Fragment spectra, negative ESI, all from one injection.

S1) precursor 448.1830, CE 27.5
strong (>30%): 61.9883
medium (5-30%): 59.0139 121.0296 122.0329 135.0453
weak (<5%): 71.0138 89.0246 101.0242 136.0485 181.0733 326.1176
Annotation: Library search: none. No formula scored well. By mass alone: 59.0139 C2H3O2-.

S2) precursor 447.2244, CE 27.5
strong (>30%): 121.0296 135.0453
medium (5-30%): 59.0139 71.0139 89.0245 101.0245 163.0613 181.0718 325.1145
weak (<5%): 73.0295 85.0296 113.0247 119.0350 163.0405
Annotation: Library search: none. Ranked ion formulas (unconfirmed): C21H35O10- (score 0.64, explains 98%). Top candidate: [M-H]- of C21H36O10. Under C21H35O10-: main product ions: 325.1145 C12H21O10-, 181.0718 C6H13O6-, 163.0613 C6H11O5-, 135.0453 C8H7O2-, 121.0296 C7H5O2-, 101.0245 C4H5O3-, 89.0245 C3H5O3-, 85.0296 C4H5O2-, 71.0139 C3H3O2-, 59.0139 C2H3O2-.

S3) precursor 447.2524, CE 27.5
strong (>30%): 279.2334 [C18H31O2-]
medium (5-30%): 59.0139 [C2H3O2-] 221.0817 [C12H13O4-] 447.2579
weak (<5%): 78.9593 110.9852
Annotation: [M-H]- of C22H41O7P; a weak lead is CCCCCC=CCC=CCCCCCCCC(=O)OCC(O)COP(=O)(O)OC or something close to it. Class: Glycerophospholipids. Estimated probability 0.55.
Chance of each structure for C22H41O7P [M-H]-: 0.55 CCCCCC=CCC=CCCCCCCCC(=O)OCC(O)COP(=O)(O)OC | 0.06 CCCCCC=CCC=CCCCCCCCC(=O)OC(CO)COP(=O)(O)OC (in silico) | 0.39 something else

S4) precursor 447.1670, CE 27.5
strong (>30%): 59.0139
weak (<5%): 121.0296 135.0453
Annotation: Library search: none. Ranked ion formulas (unconfirmed): C23H27O9- (score 0.48, explains 100%); C24H31O4S2- (score 0.15, explains 100%); C24H23N4O5- (score 0.10, explains 100%). By mass alone: 59.0139 C2H3O2-.

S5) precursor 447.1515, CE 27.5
strong (>30%): 59.0139 [C2H3O2-] 165.0193 [C8H5O4-] 180.0429 [C9H8O4-•] 195.0664 [C10H11O4-] 210.0537 [C10H10O5-•] 225.0772 [C11H13O5-]
medium (5-30%): 121.0296 [C7H5O2-] 195.0303 [C9H7O5-]
weak (<5%): 75.0089 96.9605 135.0300 [C4H7O5-] 137.0246 [C7H5O3-] 177.0191 192.0430
Annotation: Ion C19H27O12-, likely [M+CH3COO]- of C17H24O10; structure open. Estimated probability 0.87.
Chance of each structure for C17H24O10 [M+CH3COO]-: 0.16 COc1cc(C(=O)CCO)cc(OC)c1OC1OC(CO)C(O)C(O)C1O (in silico) | 0.06 COc1cc(C2OC2CO)cc(OC)c1OC1OC(CO)C(O)C(O)C1O | 0.78 something else

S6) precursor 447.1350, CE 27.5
strong (>30%): 78.9592 [O3P-] 447.1354 [precursor]
medium (5-30%): 59.0139 [C2H3O2-] 61.9884 149.0011 [C4H6O4P-] 152.9961 [C3H6O5P-]
weak (<5%): 96.9697 [H2O4P-] 158.9252 179.0119 [C5H8O5P-] 205.1600 [C14H21O-] 227.0350 255.0302 284.0324 431.1042 [C18H25O8P2- loss of CH4]
Annotation: Ion formula probably C19H29O8P2-. Estimated probability 0.57.

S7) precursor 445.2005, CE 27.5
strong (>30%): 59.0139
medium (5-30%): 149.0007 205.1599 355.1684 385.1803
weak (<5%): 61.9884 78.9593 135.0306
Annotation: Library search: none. Ranked ion formulas (unconfirmed): C21H34O8P- (score 0.51, explains 81%). Top candidate: [M-H]- of C21H35O8P. Under C21H34O8P-: assigned ions: 385.1803 C19H30O6P-, 355.1684 C18H28O5P-, 205.1599 C14H21O-, 149.0007 C4H6O4P-, 59.0139 C2H3O2-. Neutral losses: C2H4O2 to 385.1803.

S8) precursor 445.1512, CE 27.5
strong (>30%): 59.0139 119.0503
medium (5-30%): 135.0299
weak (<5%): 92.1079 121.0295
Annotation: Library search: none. Ranked ion formulas (unconfirmed): C23H25O9- (score 0.50, explains 81%); C24H21N4O5- (score 0.30, explains 85%). By mass alone: 59.0139 C2H3O2-.

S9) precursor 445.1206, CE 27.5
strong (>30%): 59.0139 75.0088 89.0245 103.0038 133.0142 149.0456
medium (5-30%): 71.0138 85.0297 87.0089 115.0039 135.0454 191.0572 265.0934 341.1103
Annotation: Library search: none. Ranked ion formulas (unconfirmed): C16H21N4O11- (score 0.53, explains 100%); C15H25O15- (score 0.45, explains 96%). Top candidate: [M-H]- of C16H22N4O11. Under C16H21N4O11-: main product ions: 265.0934 C10H17O8-, 149.0456 C5H9O5-, 135.0454 C8H7O2-, 133.0142 C4H5O5-, 115.0039 C4H3O4-, 103.0038 C3H3O4-, 89.0245 C3H5O3-, 87.0089 C3H3O3-, 85.0297 C4H5O2-, 75.0088 C2H3O3-, 71.0138 C3H3O2-, 59.0139 C2H3O2-.

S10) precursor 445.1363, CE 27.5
strong (>30%): 133.0296 149.0246 161.0247 164.0482 223.0615 445.1359
medium (5-30%): 59.0139 96.9601 119.0502 121.0295 135.0302 135.0453 179.0714 327.0880
Annotation: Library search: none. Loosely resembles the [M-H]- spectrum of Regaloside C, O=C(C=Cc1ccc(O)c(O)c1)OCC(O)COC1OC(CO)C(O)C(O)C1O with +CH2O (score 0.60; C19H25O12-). Ranked ion formulas (unconfirmed): C19H25O12- (score 0.36, explains 92%). By mass alone: 59.0139 C2H3O2-.

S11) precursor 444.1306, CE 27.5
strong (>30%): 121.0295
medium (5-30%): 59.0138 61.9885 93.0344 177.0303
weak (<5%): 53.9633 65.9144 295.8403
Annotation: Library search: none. No formula scored well. By mass alone: 93.0344 C6H5O-, 59.0138 C2H3O2-.

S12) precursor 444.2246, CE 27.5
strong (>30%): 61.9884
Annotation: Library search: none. No formula scored well.

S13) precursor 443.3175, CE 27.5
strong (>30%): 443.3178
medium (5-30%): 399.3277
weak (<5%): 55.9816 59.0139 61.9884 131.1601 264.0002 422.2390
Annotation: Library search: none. Ranked ion formulas (unconfirmed): C28H43O4- (score 0.13, explains 47%). Neutral losses: CO2 to 399.3277. By mass alone: 59.0139 C2H3O2-.

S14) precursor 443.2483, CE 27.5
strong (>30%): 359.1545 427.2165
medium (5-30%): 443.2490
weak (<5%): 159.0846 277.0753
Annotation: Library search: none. Ranked ion formulas (unconfirmed): C24H35N4O2S- (score 0.38, explains 78%); C23H39O6S- (score 0.09, explains 76%).

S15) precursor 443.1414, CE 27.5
strong (>30%): 59.0139 [C2H3O2-] 71.0138 [C3H3O2-] 78.9590 89.0244 [C3H5O3-] 96.9602 96.9697 101.0244 [C4H5O3-] 341.1096 [C12H21O11-] 383.1202 [C14H23O12- loss of C2H4O2]
medium (5-30%): 73.0294 [C3H5O2-] 85.0294 [C4H5O2-] 87.0088 [C3H3O3-] 113.0246 [C5H5O3-] 119.0351 [C4H7O4-]
Annotation: Ion formula probably C16H27O14-. Estimated probability 0.57.

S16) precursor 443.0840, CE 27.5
strong (>30%): 88.9881 [C2HO4-] 191.0565 [C7H11O6-]
medium (5-30%): 60.9931 [CHO3-] 85.0296 [C4H5O2-] 353.0880 [C16H17O9- loss of C2H2O4]
weak (<5%): 59.0140 119.0503 163.0402
Annotation: Ion formula probably C18H19O13-. Estimated probability 0.63.

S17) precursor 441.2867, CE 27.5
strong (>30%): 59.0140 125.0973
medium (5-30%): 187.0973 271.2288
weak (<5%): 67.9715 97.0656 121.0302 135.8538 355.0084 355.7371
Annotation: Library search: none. Ranked ion formulas (unconfirmed): C24H41O7- (score 0.48, explains 82%). By mass alone: 125.0973 C8H13O-, 59.0140 C2H3O2-.

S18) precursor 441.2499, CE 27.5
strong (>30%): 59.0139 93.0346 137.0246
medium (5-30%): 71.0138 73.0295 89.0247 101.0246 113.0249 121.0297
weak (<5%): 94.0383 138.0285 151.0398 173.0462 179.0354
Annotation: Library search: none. Ranked ion formulas (unconfirmed): C23H37O8- (score 0.77, explains 91%); C24H33N4O4- (score 0.16, explains 89%). Top candidate: [M-H]- of C23H38O8. Under C23H37O8-: assigned ions: 179.0354 C9H7O4-, 137.0246 C7H5O3-, 121.0297 C7H5O2-, 113.0249 C5H5O3-, 101.0246 C4H5O3-, 93.0346 C6H5O-, 89.0247 C3H5O3-, 73.0295 C3H5O2-, 71.0138 C3H3O2-, 59.0139 C2H3O2-.

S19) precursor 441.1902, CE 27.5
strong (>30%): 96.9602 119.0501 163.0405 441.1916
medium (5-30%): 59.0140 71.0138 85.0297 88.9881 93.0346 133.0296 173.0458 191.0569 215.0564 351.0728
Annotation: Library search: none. No formula scored well. By mass alone: 173.0458 C7H9O5-, 93.0346 C6H5O-, 85.0297 C4H5O2-, 71.0138 C3H3O2-, 59.0140 C2H3O2-.

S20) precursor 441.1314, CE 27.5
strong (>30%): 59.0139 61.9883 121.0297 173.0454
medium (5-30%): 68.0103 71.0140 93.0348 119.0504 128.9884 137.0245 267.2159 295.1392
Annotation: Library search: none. Ranked ion formulas (unconfirmed): C22H21N2O8- (score 0.08, explains 82%). By mass alone: 93.0348 C6H5O-, 71.0140 C3H3O2-, 59.0139 C2H3O2-.

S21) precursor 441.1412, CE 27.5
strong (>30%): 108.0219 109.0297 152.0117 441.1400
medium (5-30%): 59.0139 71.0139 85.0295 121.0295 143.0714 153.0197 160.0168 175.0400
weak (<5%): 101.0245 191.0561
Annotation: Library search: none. Ranked ion formulas (unconfirmed): C20H25O11- (score 0.50, explains 100%); C21H21N4O7- (score 0.37, explains 100%); C21H29O6S2- (score 0.11, explains 100%). By mass alone: 143.0714 C7H11O3-, 109.0297 C6H5O2-, 85.0295 C4H5O2-, 71.0139 C3H3O2-, 59.0139 C2H3O2-.

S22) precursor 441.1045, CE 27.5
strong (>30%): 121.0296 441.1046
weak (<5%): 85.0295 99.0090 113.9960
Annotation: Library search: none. Ranked ion formulas (unconfirmed): C19H21O12- (score 0.80, explains 100%). Top candidate: [M-H]- of C19H22O12.

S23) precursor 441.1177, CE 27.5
strong (>30%): 59.0139 [C2H3O2-] 71.0138 [C3H3O2-] 89.0245 [C3H5O3-] 96.9602 101.0246 [C4H5O3-] 177.0193 [C9H5O4-] 387.1303 [C17H23O10- loss of H3ClO]
medium (5-30%): 73.0297 [C3H5O2-] 85.0297 [C4H5O2-] 113.0247 [C5H5O3-] 119.0352 [C4H7O4-] 179.0563 [C6H11O6-] 191.0567 [C7H11O6-] 192.0433 [C10H8O4-•]
Annotation: Ion formula probably C17H26ClO11-. Estimated probability 0.51.

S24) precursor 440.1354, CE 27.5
strong (>30%): 117.0347 [C8H5O-] 145.0297 [C9H5O2-]
medium (5-30%): 119.0503 [C8H7O-] 163.0403 [C9H7O3-] 307.0829 [C15H15O7-] 440.1364 [precursor]
weak (<5%): 59.0139 71.0138 85.0295
Annotation: [M-H]- of C23H23NO8; a weak lead is N#CC(OC1OC(CO)C(OC(=O)C=Cc2ccc(O)cc2)C(O)C1O)c1ccccc1 or something close to it. Estimated probability 0.52.
Chance of each structure for C23H23NO8 [M-H]-: 0.21 N#CC(OC1OC(CO)C(OC(=O)C=Cc2ccc(O)cc2)C(O)C1O)c1ccccc1 | 0.79 something else

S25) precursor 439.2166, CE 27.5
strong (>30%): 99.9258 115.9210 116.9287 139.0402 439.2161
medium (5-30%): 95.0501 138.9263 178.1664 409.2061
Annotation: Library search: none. No formula scored well. By mass alone: 139.0402 C7H7O3-, 95.0501 C6H7O-.

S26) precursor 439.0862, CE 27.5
strong (>30%): 78.9591 [O3P-] 96.9697 [H2O4P-]
weak (<5%): 439.0880 [precursor]
Annotation: Ion formula probably C12H24O15P-. Estimated probability 0.67.

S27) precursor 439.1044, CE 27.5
strong (>30%): 135.0454 [C8H7O2-] 179.0352 [C9H7O4-]
medium (5-30%): 93.0346 [C6H5O-] 133.0297 [C8H5O2-] 134.0375 137.0246 [C7H5O3-] 161.0247 [C9H5O3-] 211.0771 [C14H11O2-] 255.0667 [C15H11O4-]
weak (<5%): 59.0139 [C2H3O2-] 111.0453 121.0295 155.0355 209.0607
Annotation: Ion formula probably C23H19O9-. Estimated probability 0.81.

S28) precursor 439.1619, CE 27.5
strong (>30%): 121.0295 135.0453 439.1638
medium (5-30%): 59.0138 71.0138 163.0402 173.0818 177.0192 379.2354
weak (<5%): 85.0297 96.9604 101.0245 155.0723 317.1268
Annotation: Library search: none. Ranked ion formulas (unconfirmed): C21H27O10- (score 0.28, explains 86%). By mass alone: 71.0138 C3H3O2-, 59.0138 C2H3O2-.

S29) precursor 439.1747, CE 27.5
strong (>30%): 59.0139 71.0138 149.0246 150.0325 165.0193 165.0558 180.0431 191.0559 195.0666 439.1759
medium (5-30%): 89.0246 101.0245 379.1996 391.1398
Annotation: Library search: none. Ranked ion formulas (unconfirmed): C25H27O7- (score 0.37, explains 91%). By mass alone: 101.0245 C4H5O3-, 89.0246 C3H5O3-, 71.0138 C3H3O2-, 59.0139 C2H3O2-.

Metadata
Source given for the study: Prunus persica
Instrument: Q Exactive
Title: Reference metabolome of Prunus persica, several tissues, redundant spectra removed
